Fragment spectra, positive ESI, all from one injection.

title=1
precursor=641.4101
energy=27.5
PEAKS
(95.0858,100) C7H11+
(81.0703,90) C6H9+
(69.0705,58) C5H9+
(109.1014,57) C8H13+
(83.0860,32) C6H11+
(123.1168,31) C9H15+
(311.2933,27)
(293.2832,27) C20H37O+
(67.0549,26) C5H7+
(97.1014,22) C7H13+
(55.0550,20) C4H7+
(107.0857,19) C8H11+
(137.1322,18) C10H17+
(149.1324,18) C11H17+
(111.1170,16) C8H15+
(57.0706,16) C4H9+
(93.0701,15) C7H9+
(151.1478,13) C11H19+
(329.3040,11)
(121.1010,11) C9H13+
(85.0288,11) C4H5O2+
(85.0652,10) C5H9O+
(281.2835,10) C19H37O+
(163.1475,10) C12H19+
(79.0547,9) C6H7+
(69.0341,9) C4H5O+
(135.1165,9) C10H15+
(275.2724,9)
END
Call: Tentative composition C31H61O13+.

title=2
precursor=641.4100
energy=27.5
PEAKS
(81.0703,100) C6H9+
(95.0858,90) C7H11+
(69.0705,67) C5H9+
(109.1014,61) C8H13+
(293.2832,53) C20H37O+
(123.1168,44) C9H15+
(83.0860,39) C6H11+
(149.1322,38) C11H17+
(107.0858,34) C8H11+
(311.2937,31) C20H39O2+
(93.0702,28) C7H9+
(67.0549,27) C5H7+
(97.1014,22) C7H13+
(55.0550,21) C4H7+
(137.1323,20) C10H17+
(57.0706,18) C4H9+
(275.2729,18) C20H35+
(121.1012,17) C9H13+
(111.1169,16) C8H15+
(85.0289,12) C4H5O2+
(167.1429,11) C11H19O+
(79.0548,11) C6H7+
(69.0341,11) C4H5O+
(135.1167,10) C10H15+
(97.0286,10) C5H5O2+
(85.0653,10) C5H9O+
(163.1479,10) C12H19+
(125.1324,9) C9H17+
END
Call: Tentative composition C31H61O13+.

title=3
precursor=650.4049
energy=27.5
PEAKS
(451.3199,100) C30H43O3+ loss of C9H13NO4
(107.0857,84) C8H11+
(147.0439,82) C9H7O2+
(95.0859,63) C7H11+
(93.0702,57) C7H9+
(119.0855,55) C9H11+
(135.1167,54) C10H15+
(121.1012,48) C9H13+
(131.0856,47) C10H11+
(163.1477,46) C12H19+
(81.0705,46) C6H9+
(109.1014,43) C8H13+
(91.0546,39) C7H7+
(133.1012,38) C10H13+
(119.0491,35) C8H7O+
(105.0701,34) C8H9+
(147.1168,32) C11H15+
(157.1006,31) C12H13+
(169.1009,31) C13H13+
(183.1173,29) C14H15+
(469.3318,27) C30H45O4+ loss of C9H11NO3
(69.0704,26) C5H9+
(227.1788,25) C17H23+
(375.3033,25)
(421.3097,25) C29H41O2+
(185.1324,22) C14H17+
(225.1633,22) C17H21+
(149.1329,22) C11H17+
END
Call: Tentative composition C39H56NO7+.

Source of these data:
Organism listed for the study: Crataegus pinnatifida
Acquired on: Q Exactive
Dataset: Reference metabolome of Crataegus pinnatifida, several tissues, redundant spectra removed
